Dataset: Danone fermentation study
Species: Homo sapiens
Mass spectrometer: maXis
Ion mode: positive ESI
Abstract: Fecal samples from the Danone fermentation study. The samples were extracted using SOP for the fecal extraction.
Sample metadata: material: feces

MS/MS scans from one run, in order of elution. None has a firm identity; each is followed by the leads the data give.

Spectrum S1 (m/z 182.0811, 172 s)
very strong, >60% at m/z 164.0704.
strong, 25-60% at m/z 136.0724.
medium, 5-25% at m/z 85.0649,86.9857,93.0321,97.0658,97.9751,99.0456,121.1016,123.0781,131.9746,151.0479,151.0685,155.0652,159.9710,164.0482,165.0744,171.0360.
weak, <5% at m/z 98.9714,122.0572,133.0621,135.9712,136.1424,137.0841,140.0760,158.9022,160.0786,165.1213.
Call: Ion C9H12NO3+, likely [M+H]+ of C9H11NO3; structure open.
Peak assignments: 164.0704 = C9H10NO2+ | 85.0649 = C5H9O+

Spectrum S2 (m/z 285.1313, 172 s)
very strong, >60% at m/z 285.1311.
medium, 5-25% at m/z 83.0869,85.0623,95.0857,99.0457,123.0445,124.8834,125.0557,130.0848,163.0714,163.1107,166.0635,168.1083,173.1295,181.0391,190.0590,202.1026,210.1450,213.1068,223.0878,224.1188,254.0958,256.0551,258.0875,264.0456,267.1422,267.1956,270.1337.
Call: The ion is C12H22NaO6+. This ion alone may not settle the call.

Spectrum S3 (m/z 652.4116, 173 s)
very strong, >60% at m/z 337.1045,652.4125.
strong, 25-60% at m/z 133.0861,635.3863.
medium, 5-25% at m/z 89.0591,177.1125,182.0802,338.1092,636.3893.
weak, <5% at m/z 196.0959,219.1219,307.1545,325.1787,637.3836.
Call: The ion is C28H62NO15+.
Peak assignments: 652.4125 = precursor | 635.3863 = C28H59O15+ | 325.1787 = C21H25O3+ | 219.1219 = C10H19O5+ | 182.0802 = C9H12NO3+ | 177.1125 = C8H17O4+ | 133.0861 = C6H13O3+ | 89.0591 = C4H9O2+

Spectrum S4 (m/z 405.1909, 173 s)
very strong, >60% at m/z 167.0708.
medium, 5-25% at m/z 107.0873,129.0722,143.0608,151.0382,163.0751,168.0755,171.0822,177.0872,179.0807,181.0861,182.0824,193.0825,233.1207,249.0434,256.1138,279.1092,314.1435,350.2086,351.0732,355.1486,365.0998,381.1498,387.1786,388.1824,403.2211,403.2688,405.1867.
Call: Ion C22H29O7+, likely [M+H]+ of C22H28O7; structure open.
Peak assignments: 405.1867 = precursor | 387.1786 = C22H27O6+ | 181.0861 = C10H13O3+ | 167.0708 = C9H11O3+ | 163.0751 = C10H11O2+ | 151.0382 = C8H7O3+

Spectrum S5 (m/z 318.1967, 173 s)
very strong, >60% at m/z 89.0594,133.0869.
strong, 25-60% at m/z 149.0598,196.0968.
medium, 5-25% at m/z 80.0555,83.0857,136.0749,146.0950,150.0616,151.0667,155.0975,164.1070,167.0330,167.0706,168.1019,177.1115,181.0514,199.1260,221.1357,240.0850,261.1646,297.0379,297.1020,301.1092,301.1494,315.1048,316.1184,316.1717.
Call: Small ions: 89.0594 C4H9O2+, 83.0857 C6H11+. Commonly read as 89.0594 (polyethylene glycol unit), though other structures fit.

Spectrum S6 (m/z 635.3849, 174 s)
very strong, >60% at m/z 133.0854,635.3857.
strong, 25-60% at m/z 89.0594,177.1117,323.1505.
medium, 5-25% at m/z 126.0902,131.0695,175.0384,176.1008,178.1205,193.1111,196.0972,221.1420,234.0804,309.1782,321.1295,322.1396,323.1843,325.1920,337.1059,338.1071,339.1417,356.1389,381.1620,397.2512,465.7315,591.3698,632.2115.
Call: [M+H]+ of C28H58O15, probably HO-PEG14-OH, OCCOCCOCCOCCOCCOCCOCCOCCOCCOCCOCCOCCOCCOCCO.
Peak assignments: 635.3857 = precursor | 339.1417 = C17H23O7+ | 323.1843 = C18H27O5+ | 177.1117 = C8H17O4+ from *CCOCCOCCOCCO | 175.0384 = C10H7O3+ | 133.0854 = C6H13O3+ from *CCOCCOCCO | 131.0695 = C6H11O3+ | 89.0594 = C4H9O2+ from *CCOCCO
Chance of each structure for C28H58O15 [M+H]+: 83% HO-PEG14-OH, OCCOCCOCCOCCOCCOCCOCCOCCOCCOCCOCCOCCOCCOCCO | 17% not listed

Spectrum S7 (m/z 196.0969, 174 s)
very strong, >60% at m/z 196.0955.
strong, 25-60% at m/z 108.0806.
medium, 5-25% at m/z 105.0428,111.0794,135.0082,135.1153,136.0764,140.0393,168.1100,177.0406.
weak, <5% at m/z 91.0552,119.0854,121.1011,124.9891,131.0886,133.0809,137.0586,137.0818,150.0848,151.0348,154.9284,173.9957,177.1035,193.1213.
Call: Tentative composition C10H14NO3+.
Peak assignments: 196.0955 = precursor | 137.0586 = C8H9O2+ | 136.0764 = C8H10NO+ | 121.1011 = C9H13+ | 119.0854 = C9H11+ | 111.0794 = C7H11O+ | 108.0806 = C7H10N+

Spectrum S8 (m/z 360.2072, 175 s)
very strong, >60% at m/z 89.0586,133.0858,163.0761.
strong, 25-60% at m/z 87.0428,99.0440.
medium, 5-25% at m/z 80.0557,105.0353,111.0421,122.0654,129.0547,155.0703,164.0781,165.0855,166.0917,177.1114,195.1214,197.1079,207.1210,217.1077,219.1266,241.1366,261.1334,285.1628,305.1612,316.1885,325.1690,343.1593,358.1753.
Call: Small ions: 155.0703 C8H11O3+, 133.0858 C6H13O3+, 129.0547 C6H9O3+, 99.0440 C5H7O2+. Commonly read as 133.0858 (polyethylene glycol unit), though other structures fit.

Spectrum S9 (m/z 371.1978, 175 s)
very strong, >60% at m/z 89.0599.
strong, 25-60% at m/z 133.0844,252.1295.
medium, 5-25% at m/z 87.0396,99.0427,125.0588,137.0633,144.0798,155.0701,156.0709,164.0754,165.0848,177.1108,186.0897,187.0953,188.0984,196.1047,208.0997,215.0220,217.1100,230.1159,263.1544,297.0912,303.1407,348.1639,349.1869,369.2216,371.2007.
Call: Small ions: 155.0701 C8H11O3+, 144.0798 C10H10N+, 89.0599 C4H9O2+. Commonly read as 89.0599 (polyethylene glycol unit), though other structures fit.

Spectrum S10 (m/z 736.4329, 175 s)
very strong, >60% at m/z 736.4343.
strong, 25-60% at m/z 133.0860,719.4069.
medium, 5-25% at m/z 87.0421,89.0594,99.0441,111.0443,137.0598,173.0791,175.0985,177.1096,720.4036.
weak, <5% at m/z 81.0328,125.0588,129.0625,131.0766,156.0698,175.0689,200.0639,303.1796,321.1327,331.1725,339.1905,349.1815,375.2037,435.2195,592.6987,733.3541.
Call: Precursor loses NH3 to 719.4069. Small ions: 133.0860 C6H13O3+, 111.0443 C6H7O2+, 99.0441 C5H7O2+, 89.0594 C4H9O2+. Commonly read as 133.0860 (polyethylene glycol unit), 89.0594 (polyethylene glycol unit), though other structures fit.

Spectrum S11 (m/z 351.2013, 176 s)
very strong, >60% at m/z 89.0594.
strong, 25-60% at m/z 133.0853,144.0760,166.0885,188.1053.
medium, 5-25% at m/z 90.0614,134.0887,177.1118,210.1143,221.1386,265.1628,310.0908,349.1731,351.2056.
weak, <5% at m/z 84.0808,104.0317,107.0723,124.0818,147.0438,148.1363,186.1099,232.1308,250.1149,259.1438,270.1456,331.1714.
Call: Small ions: 144.0760 C5H10N3O2+, 89.0594 C4H9O2+. Commonly read as 89.0594 (polyethylene glycol unit), though other structures fit.

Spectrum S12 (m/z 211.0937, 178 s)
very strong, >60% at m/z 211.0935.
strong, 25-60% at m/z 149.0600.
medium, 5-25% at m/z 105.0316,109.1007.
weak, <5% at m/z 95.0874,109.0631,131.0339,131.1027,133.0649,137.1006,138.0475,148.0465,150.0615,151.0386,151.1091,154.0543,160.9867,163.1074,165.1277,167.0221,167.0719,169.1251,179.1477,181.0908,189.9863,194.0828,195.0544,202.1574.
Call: Tentative composition C9H16NaO4+.

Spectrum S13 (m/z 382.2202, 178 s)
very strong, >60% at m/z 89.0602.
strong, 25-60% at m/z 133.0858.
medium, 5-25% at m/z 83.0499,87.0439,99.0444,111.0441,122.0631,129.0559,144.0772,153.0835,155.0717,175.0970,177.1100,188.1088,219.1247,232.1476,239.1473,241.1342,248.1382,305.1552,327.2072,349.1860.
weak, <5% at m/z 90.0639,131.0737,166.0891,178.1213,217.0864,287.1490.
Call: Tentative composition C20H32NO6+. This scan alone may not settle the call.
Peak assignments: 287.1490 = C14H23O6+ | 219.1247 = C13H17NO2+• | 175.0970 = C8H15O4+ | 133.0858 = C6H13O3+ | 111.0441 = C6H7O2+ | 99.0444 = C5H7O2+ | 89.0602 = C4H9O2+ | 87.0439 = C4H7O2+ | 83.0499 = C5H7O+

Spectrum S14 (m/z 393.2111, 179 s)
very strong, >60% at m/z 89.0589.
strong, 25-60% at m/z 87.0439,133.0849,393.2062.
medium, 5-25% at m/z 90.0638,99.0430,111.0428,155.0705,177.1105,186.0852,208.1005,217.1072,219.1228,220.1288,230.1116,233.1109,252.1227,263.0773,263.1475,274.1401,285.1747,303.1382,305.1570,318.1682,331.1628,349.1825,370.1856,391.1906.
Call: Small ions: 155.0705 C8H11O3+, 89.0589 C4H9O2+, 87.0439 C4H7O2+. Commonly read as 89.0589 (polyethylene glycol unit), though other structures fit.

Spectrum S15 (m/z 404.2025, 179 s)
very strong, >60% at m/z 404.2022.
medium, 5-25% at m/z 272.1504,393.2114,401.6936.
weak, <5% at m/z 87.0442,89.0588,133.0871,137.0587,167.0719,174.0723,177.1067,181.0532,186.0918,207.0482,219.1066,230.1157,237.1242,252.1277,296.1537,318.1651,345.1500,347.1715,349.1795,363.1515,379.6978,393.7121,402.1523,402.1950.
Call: Tentative composition C20H31NNaO6+. This ion alone may not settle the call.

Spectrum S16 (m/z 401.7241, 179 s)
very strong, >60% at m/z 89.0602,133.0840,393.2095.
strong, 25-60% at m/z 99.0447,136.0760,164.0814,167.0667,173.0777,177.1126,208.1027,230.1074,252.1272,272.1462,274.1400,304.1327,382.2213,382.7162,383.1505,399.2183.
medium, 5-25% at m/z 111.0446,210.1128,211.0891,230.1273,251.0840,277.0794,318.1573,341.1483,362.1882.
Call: Small ions: 136.0760 C8H10NO+, 111.0446 C6H7O2+, 99.0447 C5H7O2+, 89.0602 C4H9O2+. Commonly read as 136.0760 (tyrosine immonium), 89.0602 (polyethylene glycol unit), though other structures fit.

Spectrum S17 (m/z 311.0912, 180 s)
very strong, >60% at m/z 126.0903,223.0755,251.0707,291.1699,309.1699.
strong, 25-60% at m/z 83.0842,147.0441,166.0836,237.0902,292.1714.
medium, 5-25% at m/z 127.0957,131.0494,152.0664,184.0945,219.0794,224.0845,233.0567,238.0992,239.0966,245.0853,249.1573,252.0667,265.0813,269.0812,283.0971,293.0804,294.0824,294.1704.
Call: Ion C18H15O5+, likely [M+H]+ of C18H14O5; structure open.

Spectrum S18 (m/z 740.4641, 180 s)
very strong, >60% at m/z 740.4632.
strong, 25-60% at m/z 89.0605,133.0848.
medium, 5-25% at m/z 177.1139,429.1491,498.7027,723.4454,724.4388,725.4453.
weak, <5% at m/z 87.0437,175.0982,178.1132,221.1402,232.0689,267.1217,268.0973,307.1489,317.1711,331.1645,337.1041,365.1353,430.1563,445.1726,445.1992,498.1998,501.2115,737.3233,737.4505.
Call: Tentative composition C32H70NO17+. This scan alone may not settle the call.

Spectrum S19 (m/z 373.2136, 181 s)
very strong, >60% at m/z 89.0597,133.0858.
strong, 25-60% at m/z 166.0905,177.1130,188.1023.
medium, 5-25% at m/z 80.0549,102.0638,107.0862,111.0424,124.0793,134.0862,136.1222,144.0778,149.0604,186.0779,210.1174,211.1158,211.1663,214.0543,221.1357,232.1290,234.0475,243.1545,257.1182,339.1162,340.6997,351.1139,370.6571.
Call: Probably not a sample metabolite as such: magnesium adduct ion, MgC11H33N4O8+.
